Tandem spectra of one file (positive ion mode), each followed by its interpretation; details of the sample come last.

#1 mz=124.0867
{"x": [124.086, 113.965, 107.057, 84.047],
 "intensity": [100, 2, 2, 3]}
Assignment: C6H10N3+; most likely C6H9N3 as [M+H]+. No structure assigned. Eluted at 6.1 min.

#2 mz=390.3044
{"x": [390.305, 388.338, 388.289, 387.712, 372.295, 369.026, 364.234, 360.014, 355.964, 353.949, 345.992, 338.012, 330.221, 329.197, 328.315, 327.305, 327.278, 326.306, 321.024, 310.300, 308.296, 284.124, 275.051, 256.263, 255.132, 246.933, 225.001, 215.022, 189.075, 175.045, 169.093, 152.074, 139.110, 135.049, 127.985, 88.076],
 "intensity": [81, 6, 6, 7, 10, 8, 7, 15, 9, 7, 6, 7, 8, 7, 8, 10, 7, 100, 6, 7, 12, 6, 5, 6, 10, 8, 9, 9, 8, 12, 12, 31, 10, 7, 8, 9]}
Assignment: Losses from the precursor: H2O to 372.295. Candidate ion formulas, none certain: C21H44NO3S+, score 0.51. If right, neutral C21H43NO3S, [M+H]+. If C21H44NO3S+: main product ions: 372.295 C21H42NO2S+, 326.306 C20H40NO2+, 308.296 C20H38NO+, 256.263 C16H34NO+, 152.074 C5H14NO2S+, 88.076 C4H10NO+. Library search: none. Eluted at 6.1 min.

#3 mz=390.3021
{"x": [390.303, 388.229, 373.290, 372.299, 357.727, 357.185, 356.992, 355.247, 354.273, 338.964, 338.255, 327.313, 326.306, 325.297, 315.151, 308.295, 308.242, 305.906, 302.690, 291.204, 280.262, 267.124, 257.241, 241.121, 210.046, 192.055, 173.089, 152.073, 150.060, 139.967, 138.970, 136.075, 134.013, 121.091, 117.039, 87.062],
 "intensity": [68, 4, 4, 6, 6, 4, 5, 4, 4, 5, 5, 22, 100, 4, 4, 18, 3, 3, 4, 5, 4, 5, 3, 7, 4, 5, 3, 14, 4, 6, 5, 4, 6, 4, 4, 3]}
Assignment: Candidate ion formulas, none certain: C24H40NO3+, score 0.25. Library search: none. Eluted at 6.1 min.

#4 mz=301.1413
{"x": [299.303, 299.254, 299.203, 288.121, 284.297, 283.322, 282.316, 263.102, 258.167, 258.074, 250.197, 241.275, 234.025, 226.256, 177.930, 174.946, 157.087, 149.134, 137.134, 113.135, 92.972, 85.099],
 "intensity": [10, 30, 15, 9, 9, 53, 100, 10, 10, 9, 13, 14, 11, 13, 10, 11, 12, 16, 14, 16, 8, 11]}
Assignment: Small ions: 149.134 C11H17+, 137.134 C10H17+. No formula scored well. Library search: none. Eluted at 6.1 min.

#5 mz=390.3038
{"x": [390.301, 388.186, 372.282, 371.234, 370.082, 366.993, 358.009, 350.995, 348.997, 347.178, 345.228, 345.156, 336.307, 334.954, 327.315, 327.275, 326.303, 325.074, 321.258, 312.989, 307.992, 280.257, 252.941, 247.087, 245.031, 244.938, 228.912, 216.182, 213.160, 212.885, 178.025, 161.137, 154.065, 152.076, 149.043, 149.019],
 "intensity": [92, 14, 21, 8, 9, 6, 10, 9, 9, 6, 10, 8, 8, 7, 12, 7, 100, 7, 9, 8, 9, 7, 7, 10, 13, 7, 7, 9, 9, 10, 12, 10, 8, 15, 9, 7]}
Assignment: Ion formula probably C21H44NO3S+. Estimated probability 0.59. Eluted at 6.1 min.
Peak formulas, by exact mass: 149.043 C9H9S+; 161.137 C9H21S+; 326.303 C20H40NO2+ (CH4OS lost); 390.301 C21H44NO3S+ (precursor)

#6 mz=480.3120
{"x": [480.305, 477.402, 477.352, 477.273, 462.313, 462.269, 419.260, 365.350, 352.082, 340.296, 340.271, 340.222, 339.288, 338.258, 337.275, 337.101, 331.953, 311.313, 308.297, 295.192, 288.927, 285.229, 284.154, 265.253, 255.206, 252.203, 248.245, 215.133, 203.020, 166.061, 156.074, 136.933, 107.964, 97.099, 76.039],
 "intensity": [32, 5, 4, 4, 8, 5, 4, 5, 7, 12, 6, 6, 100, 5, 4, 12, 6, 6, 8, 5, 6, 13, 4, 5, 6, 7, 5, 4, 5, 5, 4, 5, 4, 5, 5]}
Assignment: Tentatively the lipid LPE 18:1 (C23H46NO7P, [M+H]+). Estimated probability 0.59. Eluted at 6.1 min.
Peak formulas, by exact mass: 76.039 C2H6NO2+; 265.253 C18H33O+; 308.297 C20H38NO+ (C3H9O6P lost); 337.275 C21H37O3+ (C2H10NO4P lost); 339.288 C21H39O3+ (C2H8NO4P lost); 340.222 C15H35NO5P+ (C8H12O2 lost); 480.305 C23H47NO7P+ (precursor)

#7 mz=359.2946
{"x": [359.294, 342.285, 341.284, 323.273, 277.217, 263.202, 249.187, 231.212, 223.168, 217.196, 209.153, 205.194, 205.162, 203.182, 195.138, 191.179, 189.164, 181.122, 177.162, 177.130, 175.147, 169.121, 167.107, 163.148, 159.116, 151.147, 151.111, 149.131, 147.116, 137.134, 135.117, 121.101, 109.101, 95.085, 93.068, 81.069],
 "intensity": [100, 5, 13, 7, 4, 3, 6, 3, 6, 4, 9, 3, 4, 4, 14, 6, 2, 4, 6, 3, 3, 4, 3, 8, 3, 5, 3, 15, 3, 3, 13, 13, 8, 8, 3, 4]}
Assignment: Tentatively Lithocholic acid, CC(CCC(=O)O)C1CCC2C3CCC4CC(O)CCC4(C)C3CCC12C (C24H40O3, [M+H-H2O]+). Class: Steroids and steroid derivatives. Estimated probability 0.52. Eluted at 6.1 min.
Candidates for C24H40O3 [M+H-H2O]+, with the chance of each: Lithocholic acid, CC(CCC(=O)O)C1CCC2C3CCC4CC(O)CCC4(C)C3CCC12C 0.52; CC(CCC(=O)O)C1CCC2C3CCC4(O)CCCCC4(C)C3CCC12C 0.04; CC(CCC(=O)O)C1CCC2C3CCC4CCCC(O)C4(C)C3CCC12C 0.04; not listed 0.40
Peak formulas, by exact mass: 81.069 C6H9+; 95.085 C7H11+; 109.101 C8H13+; 121.101 C9H13+; 135.117 C10H15+; 147.116 C11H15+; 151.111 C10H15O+; 151.147 C11H19+; 159.116 C12H15+; 163.148 C12H19+ (C12H20O2 lost); 167.107 C10H15O2+ (C14H24 lost); 169.121 C10H17O2+ (C14H22 lost); 175.147 C13H19+ (C11H20O2 lost); 181.122 C11H17O2+ (C13H22 lost); 189.164 C14H21+ (C10H18O2 lost); 191.179 C14H23+ (C10H16O2 lost); 195.138 C12H19O2+ (C12H20 lost); 205.194 C15H25+ (C9H14O2 lost); 209.153 C13H21O2+ (C11H18 lost); 217.196 C16H25+ (C8H14O2 lost); 223.168 C14H23O2+ (C10H16 lost); 231.212 C17H27+ (C7H12O2 lost); 263.202 C17H27O2+ (C7H12 lost); 277.217 C18H29O2+ (C6H10 lost); 323.273 C24H35+ (2 H2O lost); 341.284 C24H37O+ (H2O lost); 359.294 C24H39O2+ (precursor)

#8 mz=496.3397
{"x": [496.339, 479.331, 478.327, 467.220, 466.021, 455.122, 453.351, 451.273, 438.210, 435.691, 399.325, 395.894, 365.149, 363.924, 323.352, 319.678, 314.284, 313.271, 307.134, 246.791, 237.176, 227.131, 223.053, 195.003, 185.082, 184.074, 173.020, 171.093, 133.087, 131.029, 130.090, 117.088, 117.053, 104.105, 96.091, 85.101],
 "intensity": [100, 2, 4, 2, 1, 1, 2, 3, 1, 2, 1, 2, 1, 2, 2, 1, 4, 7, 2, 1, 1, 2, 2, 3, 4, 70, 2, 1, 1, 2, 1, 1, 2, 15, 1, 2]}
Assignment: Composition C24H51NO7P+; not identified further. A better scan would help confirm this. Estimated probability 0.98. Eluted at 6.2 min.
Peak formulas, by exact mass: 184.074 C5H15NO4P+; 185.082 C9H13O4+; 314.284 C22H36N+ (C2H15O7P lost); 478.327 C24H49NO6P+ (H2O lost); 496.339 C24H51NO7P+ (precursor)

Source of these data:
Species: Homo sapiens
Acquired on: impact
Study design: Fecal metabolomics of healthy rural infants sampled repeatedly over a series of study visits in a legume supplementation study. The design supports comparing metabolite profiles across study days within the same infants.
Sample: time: day 24; material: feces; extract: ethanol-water (9:1); clinical group: healthy; method: C18 reverse phase, ESI positive, Maxis Impact HD
Study: Malawi Legume Study
Accession: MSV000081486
